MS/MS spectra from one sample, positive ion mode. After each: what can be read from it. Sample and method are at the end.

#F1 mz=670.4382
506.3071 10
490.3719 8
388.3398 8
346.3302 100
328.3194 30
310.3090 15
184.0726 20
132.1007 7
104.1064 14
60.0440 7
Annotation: Mass differences fit C12H20O10 to 346.3302. Fragments with one fitting formula: 104.1064 C5H14NO+, 60.0440 C2H6NO+. It comes off at 507 s.

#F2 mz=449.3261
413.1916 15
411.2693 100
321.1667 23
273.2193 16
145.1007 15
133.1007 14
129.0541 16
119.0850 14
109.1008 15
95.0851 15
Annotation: Tentative composition C27H45O5+. It comes off at 508 s.

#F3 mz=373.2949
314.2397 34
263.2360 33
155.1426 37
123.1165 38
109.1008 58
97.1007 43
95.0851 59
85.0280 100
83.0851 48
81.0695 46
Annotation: Tentatively the lipid MG 18:1;O (C21H40O5, [M+H]+). It comes off at 520 s.
Peak assignments: 263.2360: C18H31O+ loss of C3H10O4; 155.1426: C10H19O+; 123.1165: C9H15+; 109.1008: C8H13+; 97.1007: C7H13+; 95.0851: C7H11+; 85.0280: C4H5O2+; 83.0851: C6H11+; 81.0695: C6H9+

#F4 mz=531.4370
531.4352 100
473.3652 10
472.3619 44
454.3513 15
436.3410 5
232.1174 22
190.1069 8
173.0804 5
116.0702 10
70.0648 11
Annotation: Mass differences fit C3H9N to 472.3619. Tentative formulas, best first: C29H59N2O6+, score 0.77. Under C29H59N2O6+: fragment formulas: 472.3619 C26H50NO6+, 454.3513 C26H48NO5+, 436.3410 C26H46NO4+, 232.1174 C10H18NO5+, 190.1069 C8H16NO4+, 173.0804 C8H13O4+, 116.0702 C5H10NO2+, 70.0648 C4H8N+. It comes off at 525 s.

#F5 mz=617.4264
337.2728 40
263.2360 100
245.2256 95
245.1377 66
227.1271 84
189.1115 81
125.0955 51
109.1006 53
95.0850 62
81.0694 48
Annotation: Tentative formulas, best first: C33H61O10+, score 0.81. Top candidate: [M+H]+ of C33H60O10. Under C33H61O10+: assigned ions: 337.2728 C21H37O3+, 263.2360 C18H31O+, 245.2256 C18H29+, 245.1377 C12H21O5+, 227.1271 C12H19O4+, 189.1115 C9H17O4+, 125.0955 C8H13O+, 109.1006 C8H13+, 95.0850 C7H11+, 81.0694 C6H9+. It comes off at 548 s.

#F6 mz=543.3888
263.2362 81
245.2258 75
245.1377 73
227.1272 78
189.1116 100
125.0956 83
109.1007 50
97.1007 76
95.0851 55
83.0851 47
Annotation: Tentative composition C30H55O8+. It comes off at 567 s.
Peak assignments: 263.2362: C18H31O+; 245.2258: C18H29+; 245.1377: C12H21O5+; 227.1272: C12H19O4+; 189.1116: C9H17O4+; 125.0956: C8H13O+; 109.1007: C8H13+; 97.1007: C7H13+; 95.0851: C7H11+; 83.0851: C6H11+

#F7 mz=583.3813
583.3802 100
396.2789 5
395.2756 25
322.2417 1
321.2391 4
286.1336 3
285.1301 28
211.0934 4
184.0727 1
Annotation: No annotation. It comes off at 567 s.

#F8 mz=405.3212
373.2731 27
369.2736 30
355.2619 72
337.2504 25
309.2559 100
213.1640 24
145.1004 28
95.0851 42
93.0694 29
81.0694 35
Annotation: Tentative composition C22H45O6+. This ion alone may not settle the call. It comes off at 571 s.
Peak assignments: 145.1004: C11H13+; 95.0851: C7H11+; 93.0694: C7H9+; 81.0694: C6H9+

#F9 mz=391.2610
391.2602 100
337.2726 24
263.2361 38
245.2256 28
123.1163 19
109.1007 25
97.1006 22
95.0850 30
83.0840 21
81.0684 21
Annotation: Fragments with one fitting formula: 123.1163 C9H15+, 109.1007 C8H13+, 97.1006 C7H13+, 95.0850 C7H11+. Tentative formulas, best first: C20H40O5P+, score 0.30. It comes off at 574 s.

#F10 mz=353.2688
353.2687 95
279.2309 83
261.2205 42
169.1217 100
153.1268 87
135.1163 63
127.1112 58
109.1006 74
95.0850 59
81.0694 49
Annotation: Tentatively the lipid MG 18:2;O (C21H38O5, [M+H-H2O]+). It comes off at 580 s.
Peak assignments: 353.2687: precursor; 279.2309: C18H31O2+ loss of C3H6O2; 261.2205: C18H29O+ loss of C3H8O3; 169.1217: C10H17O2+ loss of C11H20O2; 153.1268: C10H17O+; 135.1163: C10H15+; 127.1112: C8H15O+; 109.1006: C8H13+; 95.0850: C7H11+; 81.0694: C6H9+

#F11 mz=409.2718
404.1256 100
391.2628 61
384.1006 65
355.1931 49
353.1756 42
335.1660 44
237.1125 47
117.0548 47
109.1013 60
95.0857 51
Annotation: Tentative composition C25H38NaO3+. This ion alone may not settle the call. It comes off at 581 s.

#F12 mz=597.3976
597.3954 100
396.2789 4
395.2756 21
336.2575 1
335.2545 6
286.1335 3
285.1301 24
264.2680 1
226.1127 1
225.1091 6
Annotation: Not annotated. It comes off at 600 s.

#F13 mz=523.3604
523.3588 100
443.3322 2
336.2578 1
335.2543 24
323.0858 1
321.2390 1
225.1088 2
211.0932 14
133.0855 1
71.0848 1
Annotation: Tentative composition C28H52NaO7+. It comes off at 615 s.
Peak assignments: 523.3588: precursor; 443.3322: C23H48NaO6+ loss of C5H4O; 335.2543: C19H36NaO3+ loss of C9H16O4; 321.2390: C18H34NaO3+; 225.1088: C10H18NaO4+; 211.0932: C9H16NaO4+

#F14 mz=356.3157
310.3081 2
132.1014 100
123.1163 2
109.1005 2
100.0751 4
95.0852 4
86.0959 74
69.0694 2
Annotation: [M+H]+ of C21H41NO3; a weak lead is 4-methyl-2-(pentadecanoylamino)pentanoic acid, CCCCCCCCCCCCCCC(=O)NC(CC(C)C)C(=O)O or something close to it. This structure is predicted, not taken from a compound database. Class: Carboxylic acids and derivatives. It comes off at 628 s.
Structure candidates for C21H41NO3 [M+H]+, most likely first: 4-methyl-2-(pentadecanoylamino)pentanoic acid, CCCCCCCCCCCCCCC(=O)NC(CC(C)C)C(=O)O (in silico) (54%); something else (46%)
Peak assignments: 132.1014: C6H14NO2+; 100.0751: C5H10NO+; 86.0959: C5H12N+

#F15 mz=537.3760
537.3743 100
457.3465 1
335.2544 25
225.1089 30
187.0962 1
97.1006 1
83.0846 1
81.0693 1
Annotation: Tentative composition C29H54NaO7+. It comes off at 649 s.
Peak assignments: 537.3743: precursor; 457.3465: C24H50NaO6+ loss of C5H4O; 335.2544: C19H36NaO3+; 225.1089: C10H18NaO4+

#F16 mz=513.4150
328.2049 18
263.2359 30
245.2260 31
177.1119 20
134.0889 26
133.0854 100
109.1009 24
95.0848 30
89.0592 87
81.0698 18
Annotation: Tentative composition C30H57O6+. It comes off at 649 s.
Peak assignments: 263.2359: C18H31O+; 245.2260: C18H29+; 109.1009: C8H13+; 95.0848: C7H11+; 81.0698: C6H9+

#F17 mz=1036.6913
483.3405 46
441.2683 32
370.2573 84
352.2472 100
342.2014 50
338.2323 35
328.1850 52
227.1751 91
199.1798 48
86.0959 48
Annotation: [M+H]+ of C53H93N7O13; a weak lead is CCCCCCCCCCCC1CC(=O)NC(CCC(=O)OC)C(=O)NC(CC(C)C)C(=O)NC(CC(C)C)C(=O)NC(C(C)C)C(=O)NC(CC(=O)O)C(=O)NC(CC(C)C)C(=O)NC(CC(C)C)C(=O)O1 or something close to it. Class: Peptidomimetics. It comes off at 653 s.
Structure candidates for C53H93N7O13 [M+H]+, most likely first: Surfactin C, CC(C)CCCCCCCCCC1CC(O)=NC(CCC(=O)O)C(O)=NC(CC(C)C)C(O)=NC(CC(C)C)C(O)=NC(C(C)C)C(O)=NC(CC(=O)O)C(O)=NC(CC(C)C)C(O)=NC(CC(C)C)C(=O)O1 (13%); CCC(C)CCCCCCCC1CC(=O)NC(CCC(=O)OC)C(=O)NC(CC(C)C)C(=O)NC(CC(C)C)C(=O)NC(C(C)C)C(=O)NC(CC(=O)O)C(=O)NC(CC(C)C)C(=O)NC(CC(C)C)C(=O)O1 (5%); CCCCCCCCCCCC1CC(=O)NC(CCC(=O)OC)C(=O)NC(CC(C)C)C(=O)NC(CC(C)C)C(=O)NC(C(C)C)C(=O)NC(CC(=O)O)C(=O)NC(CC(C)C)C(=O)NC(CC(C)C)C(=O)O1 (4%); COC(=O)CCC1NC(=O)CC(CCCCCCCCC(C)C)OC(=O)C(CC(C)C)NC(=O)C(CC(C)C)NC(=O)C(CC(=O)O)NC(=O)C(C(C)C)NC(=O)C(CC(C)C)NC(=O)C(CC(C)C)NC1=O (in silico) (4%); something else (74%)
Peak assignments: 328.1850: C15H26N3O5+; 227.1751: C12H23N2O2+; 199.1798: C11H23N2O+; 86.0959: C5H12N+

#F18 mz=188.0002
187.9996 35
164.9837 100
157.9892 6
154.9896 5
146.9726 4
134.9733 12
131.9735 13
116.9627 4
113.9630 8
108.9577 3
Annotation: Reads as inorganic or metal-containing ion. It comes off at 847 s.

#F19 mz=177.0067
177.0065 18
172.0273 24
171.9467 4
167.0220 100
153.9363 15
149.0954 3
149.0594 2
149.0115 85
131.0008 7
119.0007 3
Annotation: Reads as metal adduct ion. It comes off at 853 s.

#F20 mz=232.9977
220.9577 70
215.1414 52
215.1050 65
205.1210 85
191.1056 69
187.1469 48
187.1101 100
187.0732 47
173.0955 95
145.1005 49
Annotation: Unassigned. It comes off at 859 s.

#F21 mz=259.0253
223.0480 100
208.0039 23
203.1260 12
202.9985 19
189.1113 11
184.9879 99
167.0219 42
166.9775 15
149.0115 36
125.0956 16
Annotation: Reads as metal adduct ion. It comes off at 883 s.

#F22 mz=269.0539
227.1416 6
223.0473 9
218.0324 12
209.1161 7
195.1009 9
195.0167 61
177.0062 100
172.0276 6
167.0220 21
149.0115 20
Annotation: Reads as metal adduct ion. It comes off at 894 s.

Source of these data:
Source given for the study: environmental samples
Acquired on: LTQ Orbitrap Elite
Study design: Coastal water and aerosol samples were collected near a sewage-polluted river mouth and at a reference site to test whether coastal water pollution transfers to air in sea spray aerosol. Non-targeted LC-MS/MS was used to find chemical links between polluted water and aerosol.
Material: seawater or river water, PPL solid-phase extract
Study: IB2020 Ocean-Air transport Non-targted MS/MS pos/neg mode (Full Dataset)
